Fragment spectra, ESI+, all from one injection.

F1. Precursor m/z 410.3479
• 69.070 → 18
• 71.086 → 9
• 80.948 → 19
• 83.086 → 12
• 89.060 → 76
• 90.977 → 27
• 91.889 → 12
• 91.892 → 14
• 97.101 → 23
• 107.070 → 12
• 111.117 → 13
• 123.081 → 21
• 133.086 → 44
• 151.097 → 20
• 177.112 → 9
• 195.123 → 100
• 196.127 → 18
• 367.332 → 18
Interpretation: Tentative composition C21H48NO6+. Estimated probability 0.53. It comes off at 5.8 min.
Chance of each structure for C21H44O6 [M+NH4]+: 0.13 2-[2-[2-[2-(2-undecoxyethoxy)ethoxy]ethoxy]ethoxy]ethanol, CCCCCCCCCCCOCCOCCOCCOCCOCCO; 0.03 CCCCCCCCC(C)COCCOCCOCCOCCOCCO; 0.84 none of these
Peak formulas, by exact mass: 69.070 C5H9+; 71.086 C5H11+; 83.086 C6H11+; 97.101 C7H13+; 107.070 C4H11O3+; 111.117 C8H15+; 151.097 C6H15O4+; 195.123 C8H19O5+

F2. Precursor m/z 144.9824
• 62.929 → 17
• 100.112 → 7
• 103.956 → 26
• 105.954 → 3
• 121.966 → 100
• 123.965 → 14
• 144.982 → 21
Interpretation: Likely inorganic or metal-containing ion. Estimated probability 0.80. It comes off at 5.8 min.

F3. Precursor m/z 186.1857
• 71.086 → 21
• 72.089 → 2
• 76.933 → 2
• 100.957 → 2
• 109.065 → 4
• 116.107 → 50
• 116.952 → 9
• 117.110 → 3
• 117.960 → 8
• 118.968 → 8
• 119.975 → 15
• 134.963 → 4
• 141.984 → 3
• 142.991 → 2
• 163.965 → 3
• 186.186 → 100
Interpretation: C11H24NO+; most likely C11H23NO as [M+H]+. No structure assigned. Estimated probability 0.83. It comes off at 5.9 min.
Chance of each structure for C11H23NO [M+H]+: 0.09 CCC(C)CNC(=O)C(C)C(C)C (in silico); 0.03 2,3-dimethyl-N-(3-methylbutyl)butanamide, CC(C)CCNC(=O)C(C)C(C)C; 0.03 N-[(2S)-2-methylbutyl]hexanamide, CCCCCC(=O)NCC(C)CC; 0.85 none of these
Peak formulas, by exact mass: 71.086 C5H11+; 116.107 C6H14NO+; 186.186 C11H24NO+ (precursor)

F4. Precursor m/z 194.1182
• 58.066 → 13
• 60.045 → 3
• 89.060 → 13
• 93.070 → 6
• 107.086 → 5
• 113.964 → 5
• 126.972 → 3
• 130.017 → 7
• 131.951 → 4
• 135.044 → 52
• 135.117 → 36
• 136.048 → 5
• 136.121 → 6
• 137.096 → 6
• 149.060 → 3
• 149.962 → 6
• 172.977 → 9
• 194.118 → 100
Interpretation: Tentative composition C11H16NO2+. Estimated probability 0.80. It comes off at 5.9 min.
Chance of each structure: 0.30 (3-carboxyphenyl)methyl-trimethylazanium, C[N+](C)(C)Cc1cccc(C(=O)O)c1 as [M]+; 0.17 (4-carboxyphenyl)methyl-trimethylazanium, C[N+](C)(C)Cc1ccc(C(=O)O)cc1 as [M]+; 0.07 1,3-Benzodioxolylbutanamine, CCC(N)Cc1ccc2c(c1)OCO2 as [M+H]+; 0.46 none of these
Peak formulas, by exact mass: 58.066 C3H8N+; 60.045 C2H6NO+; 93.070 C7H9+; 107.086 C8H11+; 135.044 C8H7O2+; 135.117 C10H15+; 137.096 C9H13O+; 149.060 C9H9O2+; 194.118 C11H16NO2+ (precursor)

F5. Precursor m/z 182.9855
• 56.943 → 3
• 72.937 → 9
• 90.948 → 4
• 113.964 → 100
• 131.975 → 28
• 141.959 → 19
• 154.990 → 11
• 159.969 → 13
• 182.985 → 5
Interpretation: Likely inorganic or metal-containing ion. Estimated probability 0.80. It comes off at 5.9 min.

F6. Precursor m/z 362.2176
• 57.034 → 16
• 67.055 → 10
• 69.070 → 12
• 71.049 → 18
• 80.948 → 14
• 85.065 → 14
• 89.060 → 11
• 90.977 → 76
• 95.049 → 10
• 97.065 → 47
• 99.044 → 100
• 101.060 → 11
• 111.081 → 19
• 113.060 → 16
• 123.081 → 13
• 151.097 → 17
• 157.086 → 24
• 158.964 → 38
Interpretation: C17H32NO7+; most likely C17H28O7 as [M+NH4]+. No structure assigned. Estimated probability 0.75. It comes off at 6.0 min.
Peak formulas, by exact mass: 57.034 C3H5O+; 67.055 C5H7+; 69.070 C5H9+; 71.049 C4H7O+; 85.065 C5H9O+; 89.060 C4H9O2+; 95.049 C6H7O+; 97.065 C6H9O+; 99.044 C5H7O2+; 101.060 C5H9O2+; 111.081 C7H11O+; 113.060 C6H9O2+; 151.097 C6H15O4+; 157.086 C8H13O3+

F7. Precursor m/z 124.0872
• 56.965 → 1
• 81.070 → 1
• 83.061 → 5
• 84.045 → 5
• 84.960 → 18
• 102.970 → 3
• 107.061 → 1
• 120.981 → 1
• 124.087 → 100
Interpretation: Tentative composition C6H10N3+. The call may need more than this one scan. It comes off at 6.0 min.

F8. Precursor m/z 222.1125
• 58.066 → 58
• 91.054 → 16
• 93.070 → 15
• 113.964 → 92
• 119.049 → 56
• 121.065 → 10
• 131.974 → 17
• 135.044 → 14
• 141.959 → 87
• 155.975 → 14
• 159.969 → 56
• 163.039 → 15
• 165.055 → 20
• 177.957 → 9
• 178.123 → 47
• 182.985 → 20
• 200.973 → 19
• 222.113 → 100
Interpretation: Tentative composition C12H16NO3+. It comes off at 6.0 min.

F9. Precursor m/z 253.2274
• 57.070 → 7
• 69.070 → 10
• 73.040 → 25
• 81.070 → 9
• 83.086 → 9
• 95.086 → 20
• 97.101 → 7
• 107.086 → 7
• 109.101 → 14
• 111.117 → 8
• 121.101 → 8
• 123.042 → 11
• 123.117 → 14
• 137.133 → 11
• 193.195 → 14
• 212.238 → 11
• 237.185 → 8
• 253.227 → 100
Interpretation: Tentative composition C15H29N2O+. This scan alone may not settle the call. Estimated probability 0.75. It comes off at 6.0 min.
Peak formulas, by exact mass: 57.070 C4H9+; 69.070 C5H9+; 73.040 C2H5N2O+; 81.070 C6H9+; 83.086 C6H11+; 95.086 C7H11+; 97.101 C7H13+; 107.086 C8H11+; 109.101 C8H13+; 111.117 C8H15+; 121.101 C9H13+; 123.117 C9H15+; 137.133 C10H17+; 193.195 C14H25+; 253.227 C15H29N2O+ (precursor)

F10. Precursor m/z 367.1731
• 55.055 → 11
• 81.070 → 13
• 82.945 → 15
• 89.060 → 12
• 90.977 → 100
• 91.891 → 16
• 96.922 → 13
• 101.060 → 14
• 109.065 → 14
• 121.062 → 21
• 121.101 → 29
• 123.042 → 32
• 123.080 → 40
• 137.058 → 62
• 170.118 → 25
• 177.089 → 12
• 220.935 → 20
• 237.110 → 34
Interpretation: Tentative composition C17H28NaO7+. Estimated probability 0.79. It comes off at 6.0 min.
Peak formulas, by exact mass: 55.055 C4H7+; 81.070 C6H9+; 89.060 C4H9O2+; 101.060 C5H9O2+; 109.065 C7H9O+; 121.062 C6H10NaO+; 121.101 C9H13+; 123.042 C5H8NaO2+; 137.058 C6H10NaO2+; 177.089 C9H14NaO2+; 237.110 C11H18NaO4+

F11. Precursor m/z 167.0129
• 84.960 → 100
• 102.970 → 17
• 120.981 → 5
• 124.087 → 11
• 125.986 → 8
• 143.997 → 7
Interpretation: Likely inorganic or metal-containing ion. Estimated probability 0.80. It comes off at 6.1 min.

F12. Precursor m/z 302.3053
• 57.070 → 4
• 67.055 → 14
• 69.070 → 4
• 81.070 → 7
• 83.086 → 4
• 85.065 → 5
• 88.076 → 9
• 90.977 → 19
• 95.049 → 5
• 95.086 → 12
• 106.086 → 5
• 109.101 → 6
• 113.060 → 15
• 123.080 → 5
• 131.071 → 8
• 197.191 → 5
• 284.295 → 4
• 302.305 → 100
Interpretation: Tentative composition C18H40NO2+. Estimated probability 0.66. It comes off at 6.1 min.
Peak formulas, by exact mass: 57.070 C4H9+; 67.055 C5H7+; 69.070 C5H9+; 81.070 C6H9+; 83.086 C6H11+; 85.065 C5H9O+; 88.076 C4H10NO+; 95.086 C7H11+; 106.086 C4H12NO2+; 109.101 C8H13+; 284.295 C18H38NO+; 302.305 C18H40NO2+ (precursor)

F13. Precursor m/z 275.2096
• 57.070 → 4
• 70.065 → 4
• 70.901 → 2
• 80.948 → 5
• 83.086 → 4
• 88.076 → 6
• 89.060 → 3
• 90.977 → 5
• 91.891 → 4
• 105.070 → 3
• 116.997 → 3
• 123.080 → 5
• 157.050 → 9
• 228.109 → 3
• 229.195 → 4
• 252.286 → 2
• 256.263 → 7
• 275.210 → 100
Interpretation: Tentative composition C15H28N2NaO+. This ion alone may not settle the call. It comes off at 6.1 min.

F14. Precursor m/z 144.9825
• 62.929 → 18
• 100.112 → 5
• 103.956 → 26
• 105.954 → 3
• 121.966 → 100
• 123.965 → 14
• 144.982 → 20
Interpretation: Likely inorganic or metal-containing ion. Estimated probability 0.80. It comes off at 6.1 min.

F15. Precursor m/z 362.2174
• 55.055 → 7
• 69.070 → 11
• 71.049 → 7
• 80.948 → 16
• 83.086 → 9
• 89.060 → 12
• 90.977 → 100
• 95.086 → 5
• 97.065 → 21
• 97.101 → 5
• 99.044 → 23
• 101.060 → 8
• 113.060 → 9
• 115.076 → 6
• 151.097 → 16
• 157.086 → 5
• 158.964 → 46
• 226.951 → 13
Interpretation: Tentative composition C17H32NO7+. This scan alone may not settle the call. Much of the strong signal is not assigned to this ion. It comes off at 6.1 min.

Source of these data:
Mass spectrometer: Q Exactive
Run type: blank
Project: Nicotine Feeding Response Metabolomics
